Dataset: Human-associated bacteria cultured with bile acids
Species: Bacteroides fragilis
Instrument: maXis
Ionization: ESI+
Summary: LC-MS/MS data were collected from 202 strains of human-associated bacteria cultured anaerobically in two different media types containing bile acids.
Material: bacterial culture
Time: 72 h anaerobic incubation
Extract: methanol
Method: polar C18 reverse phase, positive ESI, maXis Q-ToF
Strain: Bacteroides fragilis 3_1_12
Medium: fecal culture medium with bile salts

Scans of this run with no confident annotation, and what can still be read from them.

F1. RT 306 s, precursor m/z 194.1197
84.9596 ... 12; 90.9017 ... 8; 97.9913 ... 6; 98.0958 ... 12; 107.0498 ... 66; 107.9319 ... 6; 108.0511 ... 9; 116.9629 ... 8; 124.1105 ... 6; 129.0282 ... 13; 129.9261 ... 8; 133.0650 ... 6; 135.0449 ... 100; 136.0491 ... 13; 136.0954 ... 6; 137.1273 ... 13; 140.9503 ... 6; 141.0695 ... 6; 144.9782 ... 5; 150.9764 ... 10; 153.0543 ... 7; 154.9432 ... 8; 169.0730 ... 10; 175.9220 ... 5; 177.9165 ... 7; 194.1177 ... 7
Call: Low-mass fragments fit 107.0498 C7H7O+.

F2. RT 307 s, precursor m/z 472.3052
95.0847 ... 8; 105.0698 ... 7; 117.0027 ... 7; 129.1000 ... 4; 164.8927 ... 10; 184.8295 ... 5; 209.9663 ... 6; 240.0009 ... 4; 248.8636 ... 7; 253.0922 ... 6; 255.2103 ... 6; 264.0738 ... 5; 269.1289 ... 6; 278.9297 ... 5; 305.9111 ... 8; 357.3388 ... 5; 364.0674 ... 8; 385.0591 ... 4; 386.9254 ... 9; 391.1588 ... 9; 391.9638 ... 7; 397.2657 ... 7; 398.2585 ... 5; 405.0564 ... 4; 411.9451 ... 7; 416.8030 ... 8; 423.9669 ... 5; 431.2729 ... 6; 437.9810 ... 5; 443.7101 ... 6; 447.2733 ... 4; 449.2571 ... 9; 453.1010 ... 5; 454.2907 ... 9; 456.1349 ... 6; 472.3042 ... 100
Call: Composition C26H43NNaO5+; not identified further. This scan alone may not settle the call.

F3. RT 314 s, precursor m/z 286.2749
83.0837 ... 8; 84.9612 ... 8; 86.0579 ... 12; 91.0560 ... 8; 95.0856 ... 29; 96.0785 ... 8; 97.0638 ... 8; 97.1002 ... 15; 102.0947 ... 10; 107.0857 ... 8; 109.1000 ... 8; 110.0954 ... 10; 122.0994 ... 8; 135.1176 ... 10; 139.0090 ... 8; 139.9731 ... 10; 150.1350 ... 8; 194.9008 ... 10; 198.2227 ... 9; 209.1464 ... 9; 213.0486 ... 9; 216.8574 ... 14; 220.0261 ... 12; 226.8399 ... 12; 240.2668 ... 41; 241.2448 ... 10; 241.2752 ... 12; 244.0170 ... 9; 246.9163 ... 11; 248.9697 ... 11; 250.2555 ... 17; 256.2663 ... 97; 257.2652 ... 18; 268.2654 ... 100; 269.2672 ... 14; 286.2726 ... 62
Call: Composition C17H36NO2+; not identified further.

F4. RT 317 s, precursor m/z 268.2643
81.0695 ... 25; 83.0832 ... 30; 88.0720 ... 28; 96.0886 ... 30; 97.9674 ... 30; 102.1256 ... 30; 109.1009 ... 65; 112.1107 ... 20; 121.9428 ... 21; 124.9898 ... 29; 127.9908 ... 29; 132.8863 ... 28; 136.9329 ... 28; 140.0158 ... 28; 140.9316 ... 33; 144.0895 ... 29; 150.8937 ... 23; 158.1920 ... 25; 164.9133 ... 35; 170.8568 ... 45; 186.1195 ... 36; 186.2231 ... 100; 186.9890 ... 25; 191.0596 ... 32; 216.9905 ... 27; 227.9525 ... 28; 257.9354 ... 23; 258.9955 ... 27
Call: Ion formula probably C17H34NO+. This scan alone may not settle the call. Much of the strong signal is not assigned to this ion.

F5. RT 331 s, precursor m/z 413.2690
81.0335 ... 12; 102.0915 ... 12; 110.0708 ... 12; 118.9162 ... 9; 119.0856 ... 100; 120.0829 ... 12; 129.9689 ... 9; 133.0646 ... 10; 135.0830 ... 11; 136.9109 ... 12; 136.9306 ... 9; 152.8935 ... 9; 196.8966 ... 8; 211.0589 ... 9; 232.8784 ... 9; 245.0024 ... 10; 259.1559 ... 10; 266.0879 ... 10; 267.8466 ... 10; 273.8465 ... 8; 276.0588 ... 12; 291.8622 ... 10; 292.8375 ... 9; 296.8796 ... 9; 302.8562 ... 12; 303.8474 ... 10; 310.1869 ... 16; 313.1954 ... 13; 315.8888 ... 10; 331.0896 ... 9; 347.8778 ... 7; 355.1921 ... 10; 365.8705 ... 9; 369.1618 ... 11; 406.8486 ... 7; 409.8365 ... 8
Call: Ion formula probably C26H37O4+.

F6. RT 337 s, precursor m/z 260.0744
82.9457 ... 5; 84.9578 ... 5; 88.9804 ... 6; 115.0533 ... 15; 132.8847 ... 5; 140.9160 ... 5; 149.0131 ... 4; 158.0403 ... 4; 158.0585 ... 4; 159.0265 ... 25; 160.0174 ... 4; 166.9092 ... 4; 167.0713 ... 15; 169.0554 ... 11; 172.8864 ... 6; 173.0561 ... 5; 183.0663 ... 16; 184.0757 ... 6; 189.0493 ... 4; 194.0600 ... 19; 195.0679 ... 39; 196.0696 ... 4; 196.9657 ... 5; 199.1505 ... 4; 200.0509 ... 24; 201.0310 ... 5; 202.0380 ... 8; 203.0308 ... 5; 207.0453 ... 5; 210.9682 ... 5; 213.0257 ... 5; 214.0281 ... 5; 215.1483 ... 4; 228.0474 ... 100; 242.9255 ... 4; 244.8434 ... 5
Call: C14H14NO2S+; most likely C14H13NO2S as [M+H]+. No structure assigned. (p = 0.80).
Fragment ions: 115.0533: C9H7+; 159.0265: C10H7S+; 169.0554: C8H11NOS+•; 184.0757: C12H10NO+ loss of C2H4OS; 194.0600: C13H8NO+ loss of CH6OS; 195.0679: C13H9NO+•; 228.0474: C13H10NOS+ loss of CH4O
Candidates for C14H13NO2S [M+H]+, with the chance of each: COC(=O)C1=CSC(C)c2c1[nH]c1ccccc21 11%; other 89%

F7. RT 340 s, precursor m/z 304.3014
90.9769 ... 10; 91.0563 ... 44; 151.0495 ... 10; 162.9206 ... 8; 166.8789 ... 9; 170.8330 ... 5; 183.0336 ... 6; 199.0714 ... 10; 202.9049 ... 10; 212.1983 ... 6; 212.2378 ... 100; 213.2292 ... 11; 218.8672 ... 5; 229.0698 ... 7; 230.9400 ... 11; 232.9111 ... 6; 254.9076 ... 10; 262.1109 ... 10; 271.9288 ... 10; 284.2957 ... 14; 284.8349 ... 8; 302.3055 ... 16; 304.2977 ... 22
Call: Composition C21H38N+; not identified further. This scan alone may not settle the call.

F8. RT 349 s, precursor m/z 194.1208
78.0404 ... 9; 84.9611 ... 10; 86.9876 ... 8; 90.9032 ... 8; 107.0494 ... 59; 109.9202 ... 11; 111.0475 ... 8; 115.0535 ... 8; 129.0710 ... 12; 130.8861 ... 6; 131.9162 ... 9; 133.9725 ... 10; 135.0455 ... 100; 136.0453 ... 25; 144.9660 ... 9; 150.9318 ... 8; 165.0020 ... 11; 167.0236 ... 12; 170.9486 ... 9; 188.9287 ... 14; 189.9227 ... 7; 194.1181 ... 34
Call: No confident match or formula.

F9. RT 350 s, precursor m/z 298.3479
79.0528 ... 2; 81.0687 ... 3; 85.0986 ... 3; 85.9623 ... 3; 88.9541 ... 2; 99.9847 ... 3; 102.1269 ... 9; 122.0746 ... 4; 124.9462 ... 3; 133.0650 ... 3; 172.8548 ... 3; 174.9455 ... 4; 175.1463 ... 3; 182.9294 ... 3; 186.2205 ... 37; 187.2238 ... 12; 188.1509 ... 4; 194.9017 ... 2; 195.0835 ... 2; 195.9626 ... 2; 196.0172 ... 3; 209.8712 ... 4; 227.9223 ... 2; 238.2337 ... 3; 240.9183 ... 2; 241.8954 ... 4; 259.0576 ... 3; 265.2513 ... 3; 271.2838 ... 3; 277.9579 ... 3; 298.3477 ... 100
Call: Ion formula probably C20H44N+.

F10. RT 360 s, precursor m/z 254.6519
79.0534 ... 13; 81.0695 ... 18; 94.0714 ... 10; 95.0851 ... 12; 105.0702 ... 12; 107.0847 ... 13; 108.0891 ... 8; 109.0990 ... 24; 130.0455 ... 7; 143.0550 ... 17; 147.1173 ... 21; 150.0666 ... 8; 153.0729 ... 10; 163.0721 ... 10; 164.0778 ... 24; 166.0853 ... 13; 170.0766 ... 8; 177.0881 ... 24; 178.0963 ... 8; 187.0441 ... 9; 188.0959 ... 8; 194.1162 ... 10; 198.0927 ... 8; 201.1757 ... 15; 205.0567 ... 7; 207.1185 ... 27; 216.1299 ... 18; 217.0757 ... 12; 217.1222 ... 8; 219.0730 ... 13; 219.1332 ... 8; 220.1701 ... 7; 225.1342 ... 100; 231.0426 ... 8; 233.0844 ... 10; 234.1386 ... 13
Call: No annotation.

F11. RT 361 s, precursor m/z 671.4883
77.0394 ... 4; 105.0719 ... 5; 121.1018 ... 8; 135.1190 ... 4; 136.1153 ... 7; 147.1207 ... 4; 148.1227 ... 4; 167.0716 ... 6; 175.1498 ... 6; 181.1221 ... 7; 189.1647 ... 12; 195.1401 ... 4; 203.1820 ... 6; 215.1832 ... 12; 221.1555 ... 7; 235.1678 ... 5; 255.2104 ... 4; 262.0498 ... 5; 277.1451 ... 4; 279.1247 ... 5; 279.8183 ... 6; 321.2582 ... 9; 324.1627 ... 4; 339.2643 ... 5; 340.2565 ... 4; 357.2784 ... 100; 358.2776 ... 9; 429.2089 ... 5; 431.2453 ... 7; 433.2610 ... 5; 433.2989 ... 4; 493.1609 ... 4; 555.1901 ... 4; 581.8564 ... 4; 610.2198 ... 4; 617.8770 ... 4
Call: C41H67O7+; most likely C41H66O7 as [M+H]+. No structure assigned. (p = 0.80).
Fragment ions: 77.0394: C6H5+; 121.1018: C9H13+; 181.1221: C11H17O2+; 189.1647: C14H21+; 277.1451: C16H21O4+; 321.2582: C24H33+; 357.2784: C24H37O2+; 431.2453: C25H35O6+; 433.2610: C25H37O6+
Candidates for C41H66O7 [M+H]+, with the chance of each: CC(CCC(=O)O)C1CCC2C3CCC4CC(OC5OC6OC(C)(C)C7CCC8C(C)CCC(C5C)C68O7)CCC4(C)C3CC(O)C12C 36%; other 64%

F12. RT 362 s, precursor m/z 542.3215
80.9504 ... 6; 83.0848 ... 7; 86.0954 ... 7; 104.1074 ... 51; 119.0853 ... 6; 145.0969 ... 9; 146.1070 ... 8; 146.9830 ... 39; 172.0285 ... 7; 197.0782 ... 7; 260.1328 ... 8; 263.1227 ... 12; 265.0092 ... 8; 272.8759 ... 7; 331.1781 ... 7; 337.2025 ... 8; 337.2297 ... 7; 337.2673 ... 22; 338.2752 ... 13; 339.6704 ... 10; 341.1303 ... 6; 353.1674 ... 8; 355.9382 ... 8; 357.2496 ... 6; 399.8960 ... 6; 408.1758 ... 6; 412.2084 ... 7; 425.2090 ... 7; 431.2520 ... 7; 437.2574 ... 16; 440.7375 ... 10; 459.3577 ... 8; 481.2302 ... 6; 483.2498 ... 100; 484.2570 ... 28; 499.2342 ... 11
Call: Probably LPC 18:2, C26H50NO7P, as [M+Na]+. (p = 0.71).
Fragment ions: 83.0848: C6H11+; 104.1074: C5H14NO+; 119.0853: C9H11+; 197.0782: C8H14NaO4+; 431.2520: C20H41NaO6P+; 483.2498: C23H41NaO7P+ loss of C3H9N

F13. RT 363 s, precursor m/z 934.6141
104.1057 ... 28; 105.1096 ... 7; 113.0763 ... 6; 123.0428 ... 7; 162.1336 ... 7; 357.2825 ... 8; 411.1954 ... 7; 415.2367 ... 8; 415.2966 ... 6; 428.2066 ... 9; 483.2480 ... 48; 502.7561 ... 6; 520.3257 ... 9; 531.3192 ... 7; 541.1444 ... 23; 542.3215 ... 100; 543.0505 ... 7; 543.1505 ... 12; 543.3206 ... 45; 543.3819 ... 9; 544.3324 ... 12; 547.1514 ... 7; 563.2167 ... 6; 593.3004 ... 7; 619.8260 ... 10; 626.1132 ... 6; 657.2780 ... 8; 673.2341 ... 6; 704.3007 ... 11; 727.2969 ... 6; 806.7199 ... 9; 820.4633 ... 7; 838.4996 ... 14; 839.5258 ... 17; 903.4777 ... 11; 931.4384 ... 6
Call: Ion formula probably C50H90NNaO11P+. This ion alone may not settle the call. (p = 0.73).
Fragment ions: 415.2367: C23H37NaO3P+; 543.3206: C30H49NaO5P+; 544.3324: C30H50NaO5P+•; 839.5258: C43H79NNaO11P+•

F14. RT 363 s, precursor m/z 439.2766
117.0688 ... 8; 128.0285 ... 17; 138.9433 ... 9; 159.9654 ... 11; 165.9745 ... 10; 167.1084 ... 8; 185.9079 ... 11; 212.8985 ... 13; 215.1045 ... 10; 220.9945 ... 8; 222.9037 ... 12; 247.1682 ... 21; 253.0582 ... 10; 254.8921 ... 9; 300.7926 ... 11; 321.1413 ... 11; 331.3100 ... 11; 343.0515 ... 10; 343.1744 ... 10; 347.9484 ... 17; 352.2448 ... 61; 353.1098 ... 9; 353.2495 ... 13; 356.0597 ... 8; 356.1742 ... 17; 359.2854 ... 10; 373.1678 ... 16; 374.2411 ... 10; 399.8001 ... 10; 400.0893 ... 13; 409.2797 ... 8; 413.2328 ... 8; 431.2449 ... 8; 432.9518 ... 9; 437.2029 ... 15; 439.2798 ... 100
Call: Ion formula probably C21H40N2NaO6+. This scan alone may not settle the call.

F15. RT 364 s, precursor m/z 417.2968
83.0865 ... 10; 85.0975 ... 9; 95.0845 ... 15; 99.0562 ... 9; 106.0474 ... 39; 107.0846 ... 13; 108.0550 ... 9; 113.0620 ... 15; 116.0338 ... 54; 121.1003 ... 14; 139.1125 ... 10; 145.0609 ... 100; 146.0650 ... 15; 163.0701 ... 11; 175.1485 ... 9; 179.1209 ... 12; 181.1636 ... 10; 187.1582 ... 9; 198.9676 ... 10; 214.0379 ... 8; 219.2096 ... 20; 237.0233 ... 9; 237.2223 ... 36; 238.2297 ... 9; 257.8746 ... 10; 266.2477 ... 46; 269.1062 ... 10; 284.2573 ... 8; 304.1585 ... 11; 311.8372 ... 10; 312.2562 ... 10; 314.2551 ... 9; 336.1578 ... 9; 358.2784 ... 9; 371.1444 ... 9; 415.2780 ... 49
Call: C21H41N2O6+; most likely C21H40N2O6 as [M+H]+. No structure assigned. Class: Carboxylic acids and derivatives. This scan alone may not settle the call. (p = 0.85).
Fragment ions: 83.0865: C6H11+; 99.0562: C4H7N2O+; 116.0338: C4H6NO3+; 121.1003: C9H13+; 139.1125: C9H15O+; 145.0609: C5H9N2O3+; 175.1485: C13H19+; 219.2096: C16H27+; 237.2223: C16H29O+; 266.2477: C17H32NO+; 284.2573: C17H34NO2+
Candidates for C21H40N2O6 [M+H]+, with the chance of each: CCCCCCCCCCCCCC(O)CC(=O)NCC(=O)NC(CO)C(=O)O (in silico) 12%; CC(C)CCCCCCCCCCC(O)CC(=O)NCC(=O)NC(CO)C(=O)O (in silico) 5%; other 83%

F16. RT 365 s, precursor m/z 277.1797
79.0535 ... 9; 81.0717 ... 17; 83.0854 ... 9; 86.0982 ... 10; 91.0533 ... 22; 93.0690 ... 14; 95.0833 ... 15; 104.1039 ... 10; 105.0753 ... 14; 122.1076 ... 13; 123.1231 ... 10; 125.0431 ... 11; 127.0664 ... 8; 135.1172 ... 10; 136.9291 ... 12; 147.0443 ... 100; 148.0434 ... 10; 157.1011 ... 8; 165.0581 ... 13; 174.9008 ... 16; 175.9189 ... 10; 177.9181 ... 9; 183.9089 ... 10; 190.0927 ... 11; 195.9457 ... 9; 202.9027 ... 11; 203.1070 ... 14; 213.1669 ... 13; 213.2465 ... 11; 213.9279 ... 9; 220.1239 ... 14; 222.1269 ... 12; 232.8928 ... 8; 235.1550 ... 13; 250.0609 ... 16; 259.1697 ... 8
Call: Low-mass fragments fit 157.1011 C12H13+, 135.1172 C10H15+, 93.0690 C7H9+, 83.0854 C6H11+, 79.0535 C6H7+.
